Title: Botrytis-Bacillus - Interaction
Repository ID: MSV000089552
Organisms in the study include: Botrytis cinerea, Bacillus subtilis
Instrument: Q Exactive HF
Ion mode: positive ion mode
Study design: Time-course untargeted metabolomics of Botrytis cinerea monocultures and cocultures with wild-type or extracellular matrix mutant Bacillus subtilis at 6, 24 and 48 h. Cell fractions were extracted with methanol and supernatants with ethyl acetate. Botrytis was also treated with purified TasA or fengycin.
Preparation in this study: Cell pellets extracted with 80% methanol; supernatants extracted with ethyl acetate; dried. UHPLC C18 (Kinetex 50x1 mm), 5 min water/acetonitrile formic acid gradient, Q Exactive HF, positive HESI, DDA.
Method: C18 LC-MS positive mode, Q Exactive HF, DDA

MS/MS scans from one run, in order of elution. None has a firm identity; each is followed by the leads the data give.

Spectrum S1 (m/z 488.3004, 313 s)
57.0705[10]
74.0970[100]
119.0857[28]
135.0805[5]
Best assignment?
Best ion formula, uncertain: C28H42NO6+. This scan alone may not settle the call.
Annotated peaks: 57.0705 C4H9+; 74.0970 C4H12N+; 119.0857 C9H11+; 135.0805 C9H11O+

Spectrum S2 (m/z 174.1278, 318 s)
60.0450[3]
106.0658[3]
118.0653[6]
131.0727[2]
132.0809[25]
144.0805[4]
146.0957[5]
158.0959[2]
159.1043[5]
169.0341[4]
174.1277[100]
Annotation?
[M+H]+ of C12H15N, probably 2,2,4-Trimethyl-1,2-dihydroquinoline, CC1=CC(C)(C)Nc2ccccc21.
Ranked candidates for C12H15N [M+H]+: 2,2,4-Trimethyl-1,2-dihydroquinoline, CC1=CC(C)(C)Nc2ccccc21 (0.85); none of these (0.15)
Annotated peaks: 106.0658 C7H8N+ loss of C5H8; 118.0653 C8H8N+ loss of C4H8; 132.0809 C9H10N+ loss of C3H6; 144.0805 C10H10N+ loss of C2H6; 158.0959 C11H12N+ loss of CH4; 159.1043 C11H13N+•; 174.1277 C12H16N+ (precursor)

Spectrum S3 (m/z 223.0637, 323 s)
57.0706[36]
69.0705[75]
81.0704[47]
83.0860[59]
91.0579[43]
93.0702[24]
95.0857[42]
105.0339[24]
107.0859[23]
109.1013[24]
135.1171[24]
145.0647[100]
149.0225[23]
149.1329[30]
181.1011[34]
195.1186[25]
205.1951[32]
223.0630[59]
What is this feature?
Reads as metal adduct ion. This scan alone may not settle the call.

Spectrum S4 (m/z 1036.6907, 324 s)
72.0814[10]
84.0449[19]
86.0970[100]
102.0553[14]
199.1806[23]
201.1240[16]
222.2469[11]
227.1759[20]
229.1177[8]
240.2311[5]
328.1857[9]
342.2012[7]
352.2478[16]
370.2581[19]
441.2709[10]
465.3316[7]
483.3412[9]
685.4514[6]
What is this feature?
C53H94N7O13+; most likely C53H93N7O13 as [M+H]+. No structure assigned. Class: Peptidomimetics.
Ranked candidates for C53H93N7O13 [M+H]+: Surfactin C, CC(C)CCCCCCCCCC1CC(O)=NC(CCC(=O)O)C(O)=NC(CC(C)C)C(O)=NC(CC(C)C)C(O)=NC(C(C)C)C(O)=NC(CC(=O)O)C(O)=NC(CC(C)C)C(O)=NC(CC(C)C)C(=O)O1 (0.30); CCCCCCCCCCCCC1CC(=O)NC(CCC(=O)O)C(=O)NC(CC(C)C)C(=O)NC(CC(C)C)C(=O)NC(C(C)C)C(=O)NC(CC(=O)O)C(=O)NC(CC(C)C)C(=O)NC(CC(C)C)C(=O)O1 (0.15); CC(C)CCCCCCCCCCC1OC(=O)C(CC(C)C)NC(=O)C(CC(C)C)NC(=O)C(CC(=O)O)NC(=O)C(C(C)C)NC(=O)C(CC(C)C)NC(=O)C(CC(C)C)NC(=O)C(CCC(=O)O)NC1=O (0.07); CCC(C)CCCCCCCCC1CC(O)=NC(CCC(=O)O)C(O)=NC(CC(C)C)C(O)=NC(CC(C)C)C(O)=NC(C(C)C)C(O)=NC(CC(=O)O)C(O)=NC(CC(C)C)C(O)=NC(CC(C)C)C(=O)O1 (0.06); CCC(C)CCCCCCCCC1CC(=O)NC(CCC(=O)O)C(=O)NC(CC(C)C)C(=O)NC(CC(C)C)C(=O)NC(C(C)C)C(=O)NC(CC(=O)O)C(=O)NC(CC(C)C)C(=O)NC(C(C)CC)C(=O)O1 (0.05); none of these (0.37)
Annotated peaks: 72.0814 C4H10N+; 84.0449 C4H6NO+; 86.0970 C5H12N+; 102.0553 C4H8NO2+; 199.1806 C11H23N2O+; 201.1240 C9H17N2O3+; 227.1759 C12H23N2O2+; 352.2478 C18H32N4O3+•; 370.2581 C18H34N4O4+•

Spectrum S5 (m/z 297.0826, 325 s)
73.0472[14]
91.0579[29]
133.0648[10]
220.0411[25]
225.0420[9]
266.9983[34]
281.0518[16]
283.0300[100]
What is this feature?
Likely iron adduct ion: FeC10H25O4S+.

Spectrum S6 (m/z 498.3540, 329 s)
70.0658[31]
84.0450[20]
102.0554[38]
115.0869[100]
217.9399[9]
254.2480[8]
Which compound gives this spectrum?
Best ion formula, uncertain: C26H48N3O6+.
Annotated peaks: 70.0658 C4H8N+; 84.0450 C4H6NO+; 102.0554 C4H8NO2+; 115.0869 C5H11N2O+; 254.2480 C16H32NO+

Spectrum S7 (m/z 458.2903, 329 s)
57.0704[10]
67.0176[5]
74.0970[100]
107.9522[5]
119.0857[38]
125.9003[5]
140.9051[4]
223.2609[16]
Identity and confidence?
Composition C27H40NO5+; not identified further. This scan alone may not settle the call.
Annotated peaks: 57.0704 C4H9+; 67.0176 C4H3O+; 74.0970 C4H12N+; 119.0857 C9H11+

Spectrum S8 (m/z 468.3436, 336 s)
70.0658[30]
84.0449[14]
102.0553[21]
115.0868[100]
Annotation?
Tentative formulas, best first: C25H46N3O5+, score 0.62. Top candidate: [M+H]+ of C25H45N3O5. If C25H46N3O5+: assigned ions: 115.0868 C5H11N2O+, 102.0553 C4H8NO2+, 84.0449 C4H6NO+, 70.0658 C4H8N+. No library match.

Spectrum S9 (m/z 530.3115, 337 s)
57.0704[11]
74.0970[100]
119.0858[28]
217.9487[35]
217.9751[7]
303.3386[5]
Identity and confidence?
Low-mass fragments fit 119.0858 C9H11+, 74.0970 C4H12N+, 57.0704 C4H9+. No formula scored well. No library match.

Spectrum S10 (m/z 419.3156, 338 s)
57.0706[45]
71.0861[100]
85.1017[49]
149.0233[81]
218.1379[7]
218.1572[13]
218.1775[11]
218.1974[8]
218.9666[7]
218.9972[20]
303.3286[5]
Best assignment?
C26H43O4+; most likely C26H42O4 as [M+H]+. No structure assigned.
Ranked candidates for C26H42O4 [M+H]+: Diisononyl phthalate, CC(C)CCCCCCOC(=O)c1ccccc1C(=O)OCCCCCCC(C)C (0.30); Bis(3,5,5-trimethylhexyl) phthalate, CC(CCOC(=O)c1ccccc1C(=O)OCCC(C)CC(C)(C)C)CC(C)(C)C (0.05); bis(2,4-dimethylheptyl) benzene-1,2-dicarboxylate, CCCC(C)CC(C)COC(=O)c1ccccc1C(=O)OCC(C)CC(C)CCC (0.03); none of these (0.62)
Annotated peaks: 57.0706 C4H9+; 71.0861 C5H11+; 85.1017 C6H13+; 149.0233 C8H5O3+

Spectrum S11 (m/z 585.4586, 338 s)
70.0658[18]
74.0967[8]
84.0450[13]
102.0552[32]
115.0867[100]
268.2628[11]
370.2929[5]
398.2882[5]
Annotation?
Low-mass fragments fit 115.0867 C5H11N2O+, 102.0552 C4H8NO2+, 84.0450 C4H6NO+, 74.0967 C4H12N+. Tentative formulas, best first: C31H61N4O6+, score 0.11. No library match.

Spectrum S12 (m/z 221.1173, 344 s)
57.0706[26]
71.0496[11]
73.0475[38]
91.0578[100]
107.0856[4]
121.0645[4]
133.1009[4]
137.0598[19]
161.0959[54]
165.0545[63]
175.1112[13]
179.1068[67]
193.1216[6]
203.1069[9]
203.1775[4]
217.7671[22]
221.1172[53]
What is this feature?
C13H17O3+; most likely C13H16O3 as [M+H]+. No structure assigned.
Annotated peaks: 57.0706 C4H9+; 71.0496 C4H7O+; 107.0856 C8H11+; 121.0645 C8H9O+; 133.1009 C10H13+ loss of C3H4O3; 137.0598 C8H9O2+ loss of C5H8O; 161.0959 C11H13O+ loss of C2H4O2; 165.0545 C9H9O3+ loss of C4H8; 175.1112 C12H15O+ loss of CH2O2; 179.1068 C11H15O2+ loss of C2H2O; 203.1069 C13H15O2+ loss of H2O; 221.1172 C13H17O3+ (precursor)

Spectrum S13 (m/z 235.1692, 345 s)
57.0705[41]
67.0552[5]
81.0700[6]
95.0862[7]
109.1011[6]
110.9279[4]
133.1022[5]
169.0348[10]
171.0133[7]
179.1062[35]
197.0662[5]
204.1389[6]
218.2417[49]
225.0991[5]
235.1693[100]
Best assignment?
Composition C15H23O2+; not identified further.
Annotated peaks: 57.0705 C4H9+; 67.0552 C5H7+; 81.0700 C6H9+; 95.0862 C7H11+; 109.1011 C8H13+; 133.1022 C10H13+; 179.1062 C11H15O2+ loss of C4H8; 235.1693 C15H23O2+ (precursor)

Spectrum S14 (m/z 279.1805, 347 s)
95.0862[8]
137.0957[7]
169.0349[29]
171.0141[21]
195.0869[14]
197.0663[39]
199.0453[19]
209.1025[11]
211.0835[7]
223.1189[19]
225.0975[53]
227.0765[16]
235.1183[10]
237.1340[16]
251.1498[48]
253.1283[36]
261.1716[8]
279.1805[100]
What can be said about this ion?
Neutral losses: H2O to 261.1716, C2H4 to 251.1498, C3H6 to 237.1340, C4H8 to 223.1189. No formula scored well. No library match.

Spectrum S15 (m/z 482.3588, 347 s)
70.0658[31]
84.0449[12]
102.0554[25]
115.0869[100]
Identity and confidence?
Best ion formula, uncertain: C26H48N3O5+.
Annotated peaks: 70.0658 C4H8N+; 84.0449 C4H6NO+; 102.0554 C4H8NO2+; 115.0869 C5H11N2O+

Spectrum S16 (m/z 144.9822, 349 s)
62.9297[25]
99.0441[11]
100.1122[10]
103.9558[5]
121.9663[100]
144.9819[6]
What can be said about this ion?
Reads as inorganic or metal-containing ion.

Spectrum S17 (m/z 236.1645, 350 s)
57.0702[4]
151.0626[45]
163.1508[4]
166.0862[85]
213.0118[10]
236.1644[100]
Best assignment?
[M+H]+ of C14H21NO2; best candidate, uncertain: Padimate A, CCCCCOC(=O)c1ccc(N(C)C)cc1.
Ranked candidates for C14H21NO2 [M+H]+: Padimate A, CCCCCOC(=O)c1ccc(N(C)C)cc1 (0.77); 3-methylbutyl 3-(dimethylamino)benzoate, CC(C)CCOC(=O)c1cccc(N(C)C)c1 (0.04); none of these (0.19)
Annotated peaks: 57.0702 C4H9+; 151.0626 C8H9NO2+•; 166.0862 C9H12NO2+ loss of C5H10; 236.1644 C14H22NO2+ (precursor)

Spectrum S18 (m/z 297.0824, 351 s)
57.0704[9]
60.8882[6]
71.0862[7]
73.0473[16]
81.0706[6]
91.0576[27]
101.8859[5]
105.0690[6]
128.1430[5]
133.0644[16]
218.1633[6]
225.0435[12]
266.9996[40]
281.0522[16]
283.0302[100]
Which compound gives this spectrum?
Reads as metal adduct ion.

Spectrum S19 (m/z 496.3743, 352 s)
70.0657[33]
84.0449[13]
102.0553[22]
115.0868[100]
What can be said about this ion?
Best ion formula, uncertain: C27H50N3O5+.
Annotated peaks: 70.0657 C4H8N+; 84.0449 C4H6NO+; 102.0553 C4H8NO2+; 115.0868 C5H11N2O+

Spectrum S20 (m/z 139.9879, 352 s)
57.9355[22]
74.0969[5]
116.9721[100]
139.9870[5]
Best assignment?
Reads as inorganic or metal-containing ion.

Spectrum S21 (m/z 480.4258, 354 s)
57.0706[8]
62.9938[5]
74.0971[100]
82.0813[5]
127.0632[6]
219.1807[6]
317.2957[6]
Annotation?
Best ion formula, uncertain: C26H58NO6+. This scan alone may not settle the call.
Annotated peaks: 57.0706 C4H9+

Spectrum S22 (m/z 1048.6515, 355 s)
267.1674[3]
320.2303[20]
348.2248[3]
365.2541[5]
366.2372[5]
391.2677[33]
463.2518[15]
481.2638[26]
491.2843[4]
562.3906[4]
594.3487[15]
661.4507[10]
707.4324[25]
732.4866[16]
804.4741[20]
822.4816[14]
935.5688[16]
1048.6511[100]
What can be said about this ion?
Tentatively CC(C)CCCCCCCC(O)CC(=O)NC(CCC(=O)O)C(=O)NC(CC(C)C)C(=O)NC(CC(C)C)C(=O)NC(C(=O)NC(CC(=O)O)C(=O)NC(CC(C)C)C(=O)NC(CC(C)C)C(=O)O)C(C)C or a related isomer (C51H91N7O14, [M+Na]+).
Ranked candidates for C51H91N7O14 [M+Na]+: CC(C)CCCCCCCC(O)CC(=O)NC(CCC(=O)O)C(=O)NC(CC(C)C)C(=O)NC(CC(C)C)C(=O)NC(C(=O)NC(CC(=O)O)C(=O)NC(CC(C)C)C(=O)NC(CC(C)C)C(=O)O)C(C)C (0.54); none of these (0.46)
Annotated peaks: 320.2303 C13H30N5O4+; 348.2248 C14H30N5O5+; 366.2372 C17H33N3NaO4+; 935.5688 C45H80N6NaO13+; 1048.6511 C51H91N7NaO14+ (precursor)

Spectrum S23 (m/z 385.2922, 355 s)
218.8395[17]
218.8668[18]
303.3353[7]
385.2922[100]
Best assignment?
Composition C20H42NaO5+; not identified further. Another ion of the same compound would help confirm this.

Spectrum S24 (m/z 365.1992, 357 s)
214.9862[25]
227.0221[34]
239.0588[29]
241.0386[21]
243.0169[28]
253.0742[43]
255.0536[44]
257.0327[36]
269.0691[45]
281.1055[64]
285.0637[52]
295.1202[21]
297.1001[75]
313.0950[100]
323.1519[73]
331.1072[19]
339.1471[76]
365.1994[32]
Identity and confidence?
Likely iron adduct ion: FeC16H37O5+.

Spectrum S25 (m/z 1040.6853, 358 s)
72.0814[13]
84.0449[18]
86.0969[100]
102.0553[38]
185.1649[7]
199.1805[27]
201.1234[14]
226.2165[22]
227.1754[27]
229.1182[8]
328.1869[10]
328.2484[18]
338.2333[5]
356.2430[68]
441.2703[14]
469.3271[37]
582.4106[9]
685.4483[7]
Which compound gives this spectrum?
Tentatively CCCCCCCCCCCC(O)CC(=O)NC(CCC(=O)O)C(=O)NC(CC(C)C)C(=O)NC(CC(C)C)C(=O)NC(C(=O)NC(CC(=O)O)C(=O)NC(CC(C)C)C(=O)NC(CC(C)C)C(=O)O)C(C)C or a related isomer (C52H93N7O14, [M+H]+).
Ranked candidates for C52H93N7O14 [M+H]+: CC(C)CCCCCCCCC(O)CC(=O)NC(CCC(=O)O)C(=O)NC(CC(C)C)C(=O)NC(CC(C)C)C(=O)NC(C(=O)NC(CC(=O)O)C(=O)NC(CC(C)C)C(=O)NC(CC(C)C)C(=O)O)C(C)C (0.14); Gageostatin A, CCC(C)CCCCCCCC(O)CC(=O)NC(CCC(=O)O)C(=O)NC(CC(C)C)C(=O)NC(CC(C)C)C(=O)NC(C(=O)NC(CC(=O)O)C(=O)NC(CC(C)C)C(=O)NC(CC(C)C)C(=O)O)C(C)C (0.08); CCCCCCCCCCCC(O)CC(=O)NC(CCC(=O)O)C(=O)NC(CC(C)C)C(=O)NC(CC(C)C)C(=O)NC(C(=O)NC(CC(=O)O)C(=O)NC(CC(C)C)C(=O)NC(CC(C)C)C(=O)O)C(C)C (0.07); none of these (0.71)
Annotated peaks: 72.0814 C4H10N+; 84.0449 C4H6NO+; 86.0969 C5H12N+; 102.0553 C4H8NO2+; 185.1649 C10H21N2O+; 199.1805 C11H23N2O+; 201.1234 C9H17N2O3+; 226.2165 C14H28NO+; 227.1754 C12H23N2O2+; 229.1182 C10H17N2O4+; 328.1869 C15H26N3O5+; 328.2484 C18H34NO4+; 338.2333 C19H32NO4+; 356.2430 C19H34NO5+; 469.3271 C25H45N2O6+; 685.4483 C32H65N2O13+
